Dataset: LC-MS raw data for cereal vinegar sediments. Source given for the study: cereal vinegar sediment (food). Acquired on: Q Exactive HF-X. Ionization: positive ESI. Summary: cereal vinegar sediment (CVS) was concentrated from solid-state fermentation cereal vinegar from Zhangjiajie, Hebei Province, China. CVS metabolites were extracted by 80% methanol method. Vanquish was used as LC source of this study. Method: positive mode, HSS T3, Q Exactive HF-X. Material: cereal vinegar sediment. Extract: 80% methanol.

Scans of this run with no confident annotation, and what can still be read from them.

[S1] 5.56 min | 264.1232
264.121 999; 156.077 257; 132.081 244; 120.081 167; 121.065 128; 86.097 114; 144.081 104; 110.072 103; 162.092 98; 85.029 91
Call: Neutral losses: C5H8O4 to 132.081. By mass alone: 156.077 C6H10N3O2+, 144.081 C10H10N+, 132.081 C9H10N+, 121.065 C8H9O+, 120.081 C8H10N+, 110.072 C5H8N3+, 86.097 C5H12N+, 85.029 C4H5O2+. Commonly read as 120.081 (phenylalanine immonium), 110.072 (histidine immonium), 86.097 (leucine or isoleucine immonium), though other structures fit.

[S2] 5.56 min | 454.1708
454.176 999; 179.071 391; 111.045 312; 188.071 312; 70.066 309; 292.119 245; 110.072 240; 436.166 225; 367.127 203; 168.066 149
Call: Candidate ion formulas, none certain: C21H28NO10+ (85% of fragment height). Assuming C21H28NO10+: fragments: 292.119 C15H18NO5+, 188.071 C11H10NO2+, 179.071 C10H11O3+, 168.066 C8H10NO3+, 111.045 C6H7O2+. Neutral losses: C6H10O5 to 292.119.

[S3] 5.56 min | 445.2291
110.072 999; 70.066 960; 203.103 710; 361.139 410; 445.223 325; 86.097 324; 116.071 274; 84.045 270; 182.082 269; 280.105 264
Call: Ion C19H33N4O8+, likely [M+H]+ of C19H32N4O8; structure open. A better scan would help confirm this.
Peaks: 280.105: C10H18NO8+; 203.103: C8H15N2O4+; 182.082: C9H12NO3+; 116.071: C5H10NO2+; 110.072: C5H8N3+; 86.097: C5H12N+; 84.045: C4H6NO+; 70.066: C4H8N+

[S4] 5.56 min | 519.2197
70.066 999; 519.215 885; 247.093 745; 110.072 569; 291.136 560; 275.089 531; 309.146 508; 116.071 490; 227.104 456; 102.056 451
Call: By mass alone: 116.071 C5H10NO2+, 110.072 C5H8N3+, 102.056 C4H8NO2+, 70.066 C4H8N+. Commonly read as 110.072 (histidine immonium), 70.066 (proline immonium), though other structures fit.

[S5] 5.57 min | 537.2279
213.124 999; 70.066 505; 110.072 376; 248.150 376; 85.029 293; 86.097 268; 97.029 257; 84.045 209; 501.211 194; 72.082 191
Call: Neutral losses: 2 H2O to 501.211, C12H20O10 to 213.124. By mass alone: 97.029 C5H5O2+, 86.097 C5H12N+, 85.029 C4H5O2+, 84.045 C4H6NO+, 70.066 C4H8N+. Commonly read as 86.097 (leucine or isoleucine immonium), 84.045 (glutamate or glutamine fragment), 70.066 (proline immonium), though other structures fit.

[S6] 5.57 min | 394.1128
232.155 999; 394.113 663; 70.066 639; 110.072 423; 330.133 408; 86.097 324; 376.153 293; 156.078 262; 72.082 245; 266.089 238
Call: By mass alone: 156.078 C6H10N3O2+, 110.072 C5H8N3+, 86.097 C5H12N+, 72.082 C4H10N+, 70.066 C4H8N+. Commonly read as 110.072 (histidine immonium), 86.097 (leucine or isoleucine immonium), 70.066 (proline immonium), though other structures fit.

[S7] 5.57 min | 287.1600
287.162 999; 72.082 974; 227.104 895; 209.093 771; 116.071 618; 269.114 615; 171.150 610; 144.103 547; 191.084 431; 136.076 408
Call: Tentative composition C13H23N2O5+. Likely class: Carboxylic acids and derivatives.
Peaks: 287.162: C13H23N2O5+ (precursor); 227.104: C10H15N2O4+; 209.093: C10H13N2O3+; 171.150: C9H19N2O+; 144.103: C7H14NO2+; 136.076: C8H10NO+; 116.071: C5H10NO2+; 72.082: C4H10N+

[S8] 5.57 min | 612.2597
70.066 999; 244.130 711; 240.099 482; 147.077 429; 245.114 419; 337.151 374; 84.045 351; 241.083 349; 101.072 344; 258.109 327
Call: Tentative composition C25H38N7O11+.
Peaks: 337.151: C14H25O9+; 258.109: C10H16N3O5+; 245.114: C10H17N2O5+; 244.130: C10H18N3O4+; 241.083: C10H13N2O5+; 240.099: C10H14N3O4+; 147.077: C5H11N2O3+; 101.072: C4H9N2O+; 84.045: C4H6NO+; 70.066: C4H8N+

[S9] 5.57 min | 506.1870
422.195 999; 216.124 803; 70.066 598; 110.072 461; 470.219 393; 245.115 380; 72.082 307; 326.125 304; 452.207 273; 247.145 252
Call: Neutral losses: C6H12O6 to 326.125. By mass alone: 110.072 C5H8N3+, 72.082 C4H10N+, 70.066 C4H8N+. Commonly read as 110.072 (histidine immonium), 70.066 (proline immonium), though other structures fit.

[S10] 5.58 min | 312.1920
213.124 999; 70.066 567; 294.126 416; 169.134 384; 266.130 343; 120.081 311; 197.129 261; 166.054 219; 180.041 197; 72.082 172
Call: [M+H]+ of C15H25N3O4; probably Val-pro-pro, CC(C)C(N)C(=O)N1CCCC1C(=O)N1CCCC1C(=O)O or a near isomer.
Possible structures for C15H25N3O4 [M+H]+ (probability): Val-pro-pro, CC(C)C(N)C(=O)N1CCCC1C(=O)N1CCCC1C(=O)O (75%); Pro-Val-Pro, CC(C)C(NC(=O)C1CCCN1)C(=O)N1CCCC1C(=O)O (6%); CC(C(=O)N1CCCC1C(=O)N1CCCC1C(=O)O)N(C)C (3%); CCCC(N)C(=O)N1CCCC1C(=O)N1CCCC1C(=O)O (in silico) (3%); something else (13%)
Peaks: 213.124: C10H17N2O3+; 197.129: C10H17N2O2+; 169.134: C9H17N2O+; 166.054: C11H6N2+•; 120.081: C8H10N+; 72.082: C4H10N+; 70.066: C4H8N+

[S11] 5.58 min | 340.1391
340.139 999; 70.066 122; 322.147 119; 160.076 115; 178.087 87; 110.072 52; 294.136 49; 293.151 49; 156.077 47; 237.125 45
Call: Tentative composition C16H22NO7+.
Peaks: 340.139: C16H22NO7+ (precursor); 294.136: C15H20NO5+; 178.087: C10H12NO2+; 160.076: C10H10NO+; 70.066: C4H8N+

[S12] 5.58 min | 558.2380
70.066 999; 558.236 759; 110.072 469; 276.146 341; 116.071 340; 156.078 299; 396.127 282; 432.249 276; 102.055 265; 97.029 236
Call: By mass alone: 156.078 C6H10N3O2+, 116.071 C5H10NO2+, 110.072 C5H8N3+, 102.055 C4H8NO2+, 97.029 C5H5O2+, 70.066 C4H8N+. Commonly read as 110.072 (histidine immonium), 70.066 (proline immonium), though other structures fit.

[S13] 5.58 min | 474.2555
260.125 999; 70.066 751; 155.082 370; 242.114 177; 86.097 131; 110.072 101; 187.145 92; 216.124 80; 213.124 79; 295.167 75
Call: Candidate ion formulas, none certain: C20H36N5O8+ (93% of fragment height). By mass alone: 155.082 C7H11N2O2+, 110.072 C5H8N3+, 86.097 C5H12N+, 70.066 C4H8N+. Commonly read as 70.066 (proline immonium), though other structures fit.

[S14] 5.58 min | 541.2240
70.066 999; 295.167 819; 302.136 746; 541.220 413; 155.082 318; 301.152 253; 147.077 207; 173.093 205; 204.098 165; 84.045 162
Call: By mass alone: 173.093 C7H13N2O3+, 155.082 C7H11N2O2+, 147.077 C5H11N2O3+, 84.045 C4H6NO+, 70.066 C4H8N+. Commonly read as 84.045 (glutamate or glutamine fragment), 70.066 (proline immonium), though other structures fit.

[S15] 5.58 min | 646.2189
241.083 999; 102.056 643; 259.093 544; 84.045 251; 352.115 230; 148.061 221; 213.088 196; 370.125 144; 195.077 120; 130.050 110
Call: Ion C25H36N5O15+, likely [M+H]+ of C25H35N5O15; structure open.
Peaks: 370.125: C15H20N3O8+; 352.115: C15H18N3O7+; 259.093: C10H15N2O6+; 241.083: C10H13N2O5+; 213.088: C9H13N2O4+; 195.077: C9H11N2O3+; 148.061: C5H10NO4+; 130.050: C5H8NO3+; 102.056: C4H8NO2+; 84.045: C4H6NO+

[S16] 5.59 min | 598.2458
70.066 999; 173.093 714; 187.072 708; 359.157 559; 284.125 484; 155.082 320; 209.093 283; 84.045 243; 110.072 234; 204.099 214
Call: By mass alone: 173.093 C7H13N2O3+, 155.082 C7H11N2O2+, 110.072 C5H8N3+, 84.045 C4H6NO+, 70.066 C4H8N+. Commonly read as 110.072 (histidine immonium), 84.045 (glutamate or glutamine fragment), 70.066 (proline immonium), though other structures fit.

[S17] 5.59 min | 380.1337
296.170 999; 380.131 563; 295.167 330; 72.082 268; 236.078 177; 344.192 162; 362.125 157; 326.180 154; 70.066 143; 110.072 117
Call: Neutral losses: H2O to 362.125. By mass alone: 110.072 C5H8N3+, 72.082 C4H10N+, 70.066 C4H8N+.

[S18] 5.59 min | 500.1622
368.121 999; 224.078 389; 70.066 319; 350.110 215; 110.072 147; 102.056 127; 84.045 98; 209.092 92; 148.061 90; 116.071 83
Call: Neutral losses: C5H8O4 to 368.121. By mass alone: 116.071 C5H10NO2+, 110.072 C5H8N3+, 102.056 C4H8NO2+, 84.045 C4H6NO+, 70.066 C4H8N+. Commonly read as 70.066 (proline immonium), though other structures fit.

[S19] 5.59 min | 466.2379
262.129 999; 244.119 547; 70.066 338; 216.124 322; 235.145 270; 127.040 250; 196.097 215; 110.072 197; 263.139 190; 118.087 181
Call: By mass alone: 127.040 C6H7O3+, 118.087 C5H12NO2+, 110.072 C5H8N3+, 70.066 C4H8N+. Commonly read as 110.072 (histidine immonium), 70.066 (proline immonium), though other structures fit.

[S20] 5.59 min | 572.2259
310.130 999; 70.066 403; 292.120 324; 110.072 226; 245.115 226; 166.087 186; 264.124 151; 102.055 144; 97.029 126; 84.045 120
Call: By mass alone: 110.072 C5H8N3+, 102.055 C4H8NO2+, 97.029 C5H5O2+, 84.045 C4H6NO+, 70.066 C4H8N+. Commonly read as 110.072 (histidine immonium), 70.066 (proline immonium), though other structures fit.

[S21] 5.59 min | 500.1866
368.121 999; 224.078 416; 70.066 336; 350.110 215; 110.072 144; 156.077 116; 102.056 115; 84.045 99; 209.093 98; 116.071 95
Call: By mass alone: 156.077 C6H10N3O2+, 116.071 C5H10NO2+, 110.072 C5H8N3+, 102.056 C4H8NO2+, 84.045 C4H6NO+, 70.066 C4H8N+. Commonly read as 70.066 (proline immonium), though other structures fit.

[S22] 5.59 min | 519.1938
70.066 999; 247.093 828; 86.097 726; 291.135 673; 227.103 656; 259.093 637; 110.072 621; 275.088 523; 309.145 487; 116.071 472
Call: Candidate ion formulas, none certain: C20H31N4O12+ (100% of fragment height). By mass alone: 116.071 C5H10NO2+, 110.072 C5H8N3+, 86.097 C5H12N+, 70.066 C4H8N+. Commonly read as 110.072 (histidine immonium), 86.097 (leucine or isoleucine immonium), 70.066 (proline immonium), though other structures fit.

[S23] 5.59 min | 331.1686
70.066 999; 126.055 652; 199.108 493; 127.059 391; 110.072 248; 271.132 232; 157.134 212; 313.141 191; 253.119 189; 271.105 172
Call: Candidate ion formulas, none certain: C15H27N2O4S+ (67% of fragment height). By mass alone: 157.134 C8H17N2O+, 126.055 C6H8NO2+, 110.072 C5H8N3+, 70.066 C4H8N+. Commonly read as 110.072 (histidine immonium), 70.066 (proline immonium), though other structures fit.

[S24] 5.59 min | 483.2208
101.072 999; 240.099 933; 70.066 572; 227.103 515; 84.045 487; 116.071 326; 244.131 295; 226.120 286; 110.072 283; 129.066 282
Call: Candidate ion formulas, none certain: C20H31N6O8+ (97% of fragment height). By mass alone: 129.066 C5H9N2O2+, 116.071 C5H10NO2+, 110.072 C5H8N3+, 101.072 C4H9N2O+, 84.045 C4H6NO+, 70.066 C4H8N+. Commonly read as 110.072 (histidine immonium), 84.045 (glutamate or glutamine fragment), 70.066 (proline immonium), though other structures fit.

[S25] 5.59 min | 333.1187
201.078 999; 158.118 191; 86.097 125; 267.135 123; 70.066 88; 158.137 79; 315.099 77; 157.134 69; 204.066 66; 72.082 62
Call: Neutral losses: C5H8O4 to 201.078. By mass alone: 158.118 C8H16NO2+, 86.097 C5H12N+, 72.082 C4H10N+, 70.066 C4H8N+.

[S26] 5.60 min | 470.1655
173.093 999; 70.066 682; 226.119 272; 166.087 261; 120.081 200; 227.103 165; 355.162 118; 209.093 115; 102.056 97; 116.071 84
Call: Tentative composition C21H28NO11+. This spectrum alone may not be enough to confirm it.

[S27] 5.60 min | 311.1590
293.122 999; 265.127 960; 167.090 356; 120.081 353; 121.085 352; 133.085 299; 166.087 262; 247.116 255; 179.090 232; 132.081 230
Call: By mass alone: 132.081 C9H10N+, 120.081 C8H10N+. Commonly read as 120.081 (phenylalanine immonium), though other structures fit.

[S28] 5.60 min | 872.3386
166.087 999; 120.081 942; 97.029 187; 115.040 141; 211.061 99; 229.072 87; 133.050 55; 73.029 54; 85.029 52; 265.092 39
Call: By mass alone: 133.050 C5H9O4+, 120.081 C8H10N+, 115.040 C5H7O3+, 97.029 C5H5O2+, 85.029 C4H5O2+, 73.029 C3H5O2+. Commonly read as 120.081 (phenylalanine immonium), though other structures fit.

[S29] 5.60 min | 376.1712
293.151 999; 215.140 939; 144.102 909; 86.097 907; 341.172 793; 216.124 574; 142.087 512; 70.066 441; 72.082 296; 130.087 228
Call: Candidate ion formulas, none certain: C15H26N3O8+ (86% of fragment height). If right, neutral C15H25N3O8, [M+H]+. Assuming C15H26N3O8+: peaks explained: 216.124 C10H18NO4+, 215.140 C10H19N2O3+, 144.102 C7H14NO2+, 142.087 C7H12NO2+, 130.087 C6H12NO2+, 86.097 C5H12N+, 72.082 C4H10N+, 70.066 C4H8N+.

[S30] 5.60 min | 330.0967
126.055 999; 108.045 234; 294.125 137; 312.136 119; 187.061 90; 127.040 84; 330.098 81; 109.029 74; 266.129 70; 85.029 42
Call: Candidate ion formulas, none certain: C17H16NO6+ (73% of fragment height). If right, neutral C17H15NO6, [M+H]+. Assuming C17H16NO6+: assigned ions: 187.061 C8H11O5+, 127.040 C6H7O3+, 126.055 C6H8NO2+, 109.029 C6H5O2+, 108.045 C6H6NO+, 85.029 C4H5O2+.

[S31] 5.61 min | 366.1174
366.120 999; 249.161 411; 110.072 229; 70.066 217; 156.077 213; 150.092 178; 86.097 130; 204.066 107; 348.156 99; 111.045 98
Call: Neutral losses: C6H10O5 to 204.066. By mass alone: 156.077 C6H10N3O2+, 150.092 C9H12NO+, 111.045 C6H7O2+, 110.072 C5H8N3+, 86.097 C5H12N+, 70.066 C4H8N+. Commonly read as 110.072 (histidine immonium), 86.097 (leucine or isoleucine immonium), 70.066 (proline immonium), though other structures fit.

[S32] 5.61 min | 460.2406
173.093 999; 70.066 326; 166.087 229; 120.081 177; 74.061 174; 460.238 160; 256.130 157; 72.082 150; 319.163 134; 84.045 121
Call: Tentative composition C19H34N5O8+. This spectrum alone may not be enough to confirm it.
Peaks: 460.238: C19H34N5O8+ (precursor); 319.163: C12H23N4O6+; 256.130: C11H18N3O4+; 173.093: C7H13N2O3+; 166.087: C9H12NO2+; 120.081: C8H10N+; 84.045: C4H6NO+; 74.061: C3H8NO+; 72.082: C4H10N+; 70.066: C4H8N+

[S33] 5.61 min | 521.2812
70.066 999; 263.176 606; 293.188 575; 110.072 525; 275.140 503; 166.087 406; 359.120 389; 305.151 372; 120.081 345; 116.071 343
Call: Tentatively Leu-Glu, CC(C)CC(N)C(=O)NC(CCC(=O)O)C(=O)O or a related isomer (C11H20N2O5, [2M+H]+). Likely class: Carboxylic acids and derivatives. This ion alone may not settle the call.
Peaks: 293.188: C16H25N2O3+; 275.140: C15H19N2O3+; 263.176: C15H23N2O2+; 166.087: C9H12NO2+; 120.081: C8H10N+; 116.071: C5H10NO2+; 110.072: C5H8N3+; 70.066: C4H8N+

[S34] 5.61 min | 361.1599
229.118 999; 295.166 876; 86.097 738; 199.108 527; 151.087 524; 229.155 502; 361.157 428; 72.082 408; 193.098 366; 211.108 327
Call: Tentative composition C15H25N2O8+.
Peaks: 229.118: C10H17N2O4+; 211.108: C10H15N2O3+; 199.108: C9H15N2O3+; 193.098: C10H13N2O2+; 151.087: C8H11N2O+; 86.097: C5H12N+; 72.082: C4H10N+
